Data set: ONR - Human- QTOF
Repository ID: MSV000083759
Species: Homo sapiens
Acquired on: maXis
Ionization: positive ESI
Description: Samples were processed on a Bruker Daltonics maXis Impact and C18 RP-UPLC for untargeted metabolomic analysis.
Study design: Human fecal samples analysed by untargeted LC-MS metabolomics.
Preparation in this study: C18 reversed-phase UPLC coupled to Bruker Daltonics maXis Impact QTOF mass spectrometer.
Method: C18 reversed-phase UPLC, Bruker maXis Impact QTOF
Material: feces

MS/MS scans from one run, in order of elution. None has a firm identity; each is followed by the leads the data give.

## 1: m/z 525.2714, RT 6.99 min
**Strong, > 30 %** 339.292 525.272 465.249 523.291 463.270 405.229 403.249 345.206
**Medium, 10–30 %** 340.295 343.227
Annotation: Losses from the precursor: C2H4O2 to 465.249, C6H12O6 to 345.206. No formula scored well. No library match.

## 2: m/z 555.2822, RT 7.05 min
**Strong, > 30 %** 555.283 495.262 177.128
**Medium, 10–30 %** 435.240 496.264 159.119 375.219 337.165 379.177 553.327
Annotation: Losses from the precursor: C2H4O2 to 495.262, C6H12O6 to 375.219. Candidate ion formulas, none certain: C28H43O11+ (89% of fragment height). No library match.

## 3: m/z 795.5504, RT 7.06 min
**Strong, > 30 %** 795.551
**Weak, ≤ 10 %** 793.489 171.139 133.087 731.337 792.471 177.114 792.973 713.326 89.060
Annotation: Fragments with one fitting formula: 89.060 C4H9O2+. No formula scored well. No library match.

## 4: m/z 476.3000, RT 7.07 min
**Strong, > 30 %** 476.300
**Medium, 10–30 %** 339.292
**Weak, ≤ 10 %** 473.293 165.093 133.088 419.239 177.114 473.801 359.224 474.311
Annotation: No formula scored well. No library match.

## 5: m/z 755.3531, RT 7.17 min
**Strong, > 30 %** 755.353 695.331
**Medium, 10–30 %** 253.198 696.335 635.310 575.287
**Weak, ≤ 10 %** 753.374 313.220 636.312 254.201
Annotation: Losses from the precursor: C2H4O2 to 695.331, C6H12O6 to 575.287. Candidate ion formulas, none certain: C37H55O16+ (92% of fragment height). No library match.

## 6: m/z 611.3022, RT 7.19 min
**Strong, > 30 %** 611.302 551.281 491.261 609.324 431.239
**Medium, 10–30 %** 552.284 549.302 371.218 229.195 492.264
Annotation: Losses from the precursor: C2H4O2 to 551.281, C6H12O6 to 431.239. No formula scored well. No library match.

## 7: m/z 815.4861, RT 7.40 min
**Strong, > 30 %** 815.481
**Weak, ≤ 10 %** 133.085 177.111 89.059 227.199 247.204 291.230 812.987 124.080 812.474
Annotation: Fragments with one fitting formula: 89.059 C4H9O2+. No formula scored well. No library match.

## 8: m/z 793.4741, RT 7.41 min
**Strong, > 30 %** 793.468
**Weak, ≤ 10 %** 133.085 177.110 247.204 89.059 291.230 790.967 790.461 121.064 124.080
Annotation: Fragments with one fitting formula: 89.059 C4H9O2+. No formula scored well. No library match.

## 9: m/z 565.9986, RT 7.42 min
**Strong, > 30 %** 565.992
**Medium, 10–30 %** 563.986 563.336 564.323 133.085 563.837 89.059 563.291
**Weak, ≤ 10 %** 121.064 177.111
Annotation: Fragments with one fitting formula: 89.059 C4H9O2+. No formula scored well. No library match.

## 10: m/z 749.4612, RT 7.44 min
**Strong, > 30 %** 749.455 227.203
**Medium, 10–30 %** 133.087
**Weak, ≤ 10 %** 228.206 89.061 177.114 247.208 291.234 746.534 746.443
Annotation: Fragments with one fitting formula: 89.061 C4H9O2+. Candidate ion formulas, none certain: C45H65O9+ (80% of fragment height). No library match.

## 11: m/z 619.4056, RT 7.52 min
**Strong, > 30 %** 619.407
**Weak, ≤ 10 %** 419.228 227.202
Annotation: Fragment formulas: 419.228 C18H36NaO9+, 227.202 C14H27O2+. C30H60NaO11+; most likely C30H60O11 as [M+Na]+. No structure assigned.
Ranked candidates for C30H60O11 [M+Na]+: CCCCCCCCCCCC(=O)OCCOCCOCCOCCOCCOCCOCCOCCOCCO, p=39%; something else, p=61%

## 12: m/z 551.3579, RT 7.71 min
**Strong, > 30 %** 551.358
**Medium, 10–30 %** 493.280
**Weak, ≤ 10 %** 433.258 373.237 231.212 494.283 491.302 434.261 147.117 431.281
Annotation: Candidate ion formulas, none certain: C29H52NaO8+ (100% of fragment height). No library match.

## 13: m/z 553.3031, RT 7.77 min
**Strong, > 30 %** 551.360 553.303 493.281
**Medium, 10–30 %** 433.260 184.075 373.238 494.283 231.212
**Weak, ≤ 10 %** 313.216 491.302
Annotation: Losses from the precursor: C2H4O2 to 493.281, C6H12O6 to 373.238. No formula scored well. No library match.

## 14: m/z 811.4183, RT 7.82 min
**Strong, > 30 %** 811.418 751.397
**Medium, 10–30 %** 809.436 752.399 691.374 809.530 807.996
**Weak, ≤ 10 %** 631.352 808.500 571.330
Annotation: Losses from the precursor: C2H4O2 to 751.397, C6H12O6 to 631.352. No formula scored well. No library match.

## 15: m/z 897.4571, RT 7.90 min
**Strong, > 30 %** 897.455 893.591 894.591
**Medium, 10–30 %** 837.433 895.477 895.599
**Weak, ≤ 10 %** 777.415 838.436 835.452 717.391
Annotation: Losses from the precursor: C2H4O2 to 837.433, C6H12O6 to 717.391. No formula scored well. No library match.

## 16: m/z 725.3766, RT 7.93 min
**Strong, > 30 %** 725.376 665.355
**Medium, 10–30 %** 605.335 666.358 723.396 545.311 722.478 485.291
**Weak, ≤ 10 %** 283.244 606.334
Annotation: Losses from the precursor: C2H4O2 to 665.355, C6H12O6 to 545.311. Candidate ion formulas, none certain: C37H57O14+ (80% of fragment height). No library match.

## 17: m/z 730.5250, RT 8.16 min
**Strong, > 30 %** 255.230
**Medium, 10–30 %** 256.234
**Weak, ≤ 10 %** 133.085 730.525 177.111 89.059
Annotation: Peaks explained: 255.230 C16H31O2+, 133.085 C6H13O3+. [M+NH4]+ of C36H72O13; probably CCCCCCCCCCCCCC(=O)OCCOCCOCCOCCOCCOCCOCCOCCOCCOCCOCCO or a near isomer. Class: Fatty Acyls.
Ranked candidates for C36H72O13 [M+NH4]+: CCCCCCCCCCCCCC(=O)OCCOCCOCCOCCOCCOCCOCCOCCOCCOCCOCCO, p=75%; something else, p=25%

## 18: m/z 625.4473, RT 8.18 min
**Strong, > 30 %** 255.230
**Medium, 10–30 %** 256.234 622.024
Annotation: [M+H]+ of C32H64O11; probably CCCCCCCCCCCCCC(=O)OCCOCCOCCOCCOCCOCCOCCOCCOCCO or a near isomer.
Ranked candidates for C32H64O11 [M+H]+: CCCCCCCCCCCCCC(=O)OCCOCCOCCOCCOCCOCCOCCOCCOCCO, p=70%; something else, p=30%

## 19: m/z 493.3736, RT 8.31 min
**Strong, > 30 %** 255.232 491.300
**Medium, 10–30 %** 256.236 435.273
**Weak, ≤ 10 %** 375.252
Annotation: [M+H]+ of C26H52O8; a weak lead is CCCCCCCCCCCCCC(=O)OCCOCCOCCOCCOCCOCCO or something close to it. Class: Fatty Acyls.
Ranked candidates for C26H52O8 [M+H]+: CCCCCCCCCCCCCC(=O)OCCOCCOCCOCCOCCOCCO, p=64%; something else, p=36%

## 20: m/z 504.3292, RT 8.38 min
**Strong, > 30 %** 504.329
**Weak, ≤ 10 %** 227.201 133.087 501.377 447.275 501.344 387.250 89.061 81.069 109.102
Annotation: Fragments with one fitting formula: 109.102 C8H13+, 89.061 C4H9O2+. No formula scored well. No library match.

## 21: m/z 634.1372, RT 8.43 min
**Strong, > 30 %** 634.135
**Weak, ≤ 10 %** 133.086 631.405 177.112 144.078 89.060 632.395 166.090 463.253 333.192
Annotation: Fragments with one fitting formula: 89.060 C4H9O2+. No formula scored well. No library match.

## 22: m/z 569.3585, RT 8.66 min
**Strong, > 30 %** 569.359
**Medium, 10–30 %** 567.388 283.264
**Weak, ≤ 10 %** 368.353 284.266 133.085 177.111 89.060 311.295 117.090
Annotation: Fragments with one fitting formula: 89.060 C4H9O2+. No formula scored well. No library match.

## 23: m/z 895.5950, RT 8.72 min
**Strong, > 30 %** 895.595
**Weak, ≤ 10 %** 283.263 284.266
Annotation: [M+Na]+ of C44H88O16; a weak lead is CCCCCCCCCCCCCCCC(=O)OCCOCCOCCOCCOCCOCCOCCOCCOCCOCCOCCOCCOCCOCCO or something close to it. This ion alone may not settle the call.

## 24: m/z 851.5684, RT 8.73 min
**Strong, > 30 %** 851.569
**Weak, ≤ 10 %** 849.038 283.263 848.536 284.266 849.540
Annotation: Ion formula probably C42H84NaO15+. This ion alone may not settle the call.

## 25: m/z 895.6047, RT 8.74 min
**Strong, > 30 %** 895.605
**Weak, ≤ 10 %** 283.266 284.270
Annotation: [M+Na]+ of C44H88O16; a weak lead is CCCCCCCCCCCCCCCC(=O)OCCOCCOCCOCCOCCOCCOCCOCCOCCOCCOCCOCCOCCOCCO or something close to it. This ion alone may not settle the call.

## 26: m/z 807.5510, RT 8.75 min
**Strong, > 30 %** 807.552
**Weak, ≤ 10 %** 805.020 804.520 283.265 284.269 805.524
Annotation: Ion formula probably C40H80NaO14+. This ion alone may not settle the call.

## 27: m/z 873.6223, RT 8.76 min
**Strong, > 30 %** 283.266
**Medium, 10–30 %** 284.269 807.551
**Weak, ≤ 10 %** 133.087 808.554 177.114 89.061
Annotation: Main product ions: 807.551 C42H79O14+, 283.266 C18H35O2+, 133.087 C6H13O3+. [M+H]+ of C44H88O16; a weak lead is CCCCCCCCCCCCCCCC(=O)OCCOCCOCCOCCOCCOCCOCCOCCOCCOCCOCCOCCOCCOCCO or something close to it.
Ranked candidates for C44H88O16 [M+H]+: CCCCCCCCCCCCCCCC(=O)OCCOCCOCCOCCOCCOCCOCCOCCOCCOCCOCCOCCOCCOCCO, p=61%; something else, p=39%

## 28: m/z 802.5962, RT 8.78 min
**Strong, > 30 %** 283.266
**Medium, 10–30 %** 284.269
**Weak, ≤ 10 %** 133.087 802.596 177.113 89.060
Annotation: [M+NH4]+ of C40H80O14; probably CCCCCCCCCCCCCCCC(=O)OCCOCCOCCOCCOCCOCCOCCOCCOCCOCCOCCOCCO or a near isomer.
Ranked candidates for C40H80O14 [M+NH4]+: CCCCCCCCCCCCCCCC(=O)OCCOCCOCCOCCOCCOCCOCCOCCOCCOCCOCCOCCO, p=72%; something else, p=28%

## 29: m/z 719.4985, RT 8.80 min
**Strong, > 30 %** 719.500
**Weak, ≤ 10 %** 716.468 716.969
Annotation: Ion formula C36H72NaO12+; adduct and structure open. This ion alone may not settle the call.

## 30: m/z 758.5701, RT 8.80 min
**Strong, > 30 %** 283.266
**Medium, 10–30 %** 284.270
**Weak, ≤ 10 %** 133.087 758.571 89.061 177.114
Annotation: Fragment formulas: 283.266 C18H35O2+, 133.087 C6H13O3+. [M+NH4]+ of C38H76O13; probably CCCCCCCCCCCCCCCC(=O)OCCOCCOCCOCCOCCOCCOCCOCCOCCOCCOCCO or a near isomer.
Ranked candidates for C38H76O13 [M+NH4]+: CCCCCCCCCCCCCCCC(=O)OCCOCCOCCOCCOCCOCCOCCOCCOCCOCCOCCO, p=72%; something else, p=28%

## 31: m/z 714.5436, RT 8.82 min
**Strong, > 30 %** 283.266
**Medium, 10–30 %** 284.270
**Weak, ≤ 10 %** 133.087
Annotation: [M+NH4]+ of C36H72O12; probably CCCCCCCCCCCCCCCC(=O)OCCOCCOCCOCCOCCOCCOCCOCCOCCOCCO or a near isomer. Class: Fatty Acyls.
Ranked candidates for C36H72O12 [M+NH4]+: CCCCCCCCCCCCCCCC(=O)OCCOCCOCCOCCOCCOCCOCCOCCOCCOCCO, p=74%; something else, p=26%

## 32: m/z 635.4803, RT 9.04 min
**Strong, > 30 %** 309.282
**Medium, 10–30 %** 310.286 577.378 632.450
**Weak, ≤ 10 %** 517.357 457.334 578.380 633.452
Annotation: [M+H]+ of C34H66O10; a weak lead is CCCCCCCCC=CCCCCCCCC(=O)OCCOCCOCCOCCOCCOCCOCCOCCO or something close to it.
Ranked candidates for C34H66O10 [M+H]+: CCCCCCCCC=CCCCCCCCC(=O)OCCOCCOCCOCCOCCOCCOCCOCCO, p=50%; something else, p=50%

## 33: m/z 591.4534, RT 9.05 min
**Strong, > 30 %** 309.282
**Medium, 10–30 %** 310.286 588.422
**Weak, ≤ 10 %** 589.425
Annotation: C32H63O9+; most likely C32H62O9 as [M+H]+. No structure assigned. Class: Fatty Acyls.
Ranked candidates for C32H62O9 [M+H]+: CCCCCCCCC=CCCCCCCCC(=O)OCCOCCOCCOCCOCCOCCOCCO (in silico), p=18%; something else, p=82%

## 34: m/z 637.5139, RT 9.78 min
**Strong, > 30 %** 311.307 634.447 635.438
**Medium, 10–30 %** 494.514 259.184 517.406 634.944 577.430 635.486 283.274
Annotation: No formula scored well. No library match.
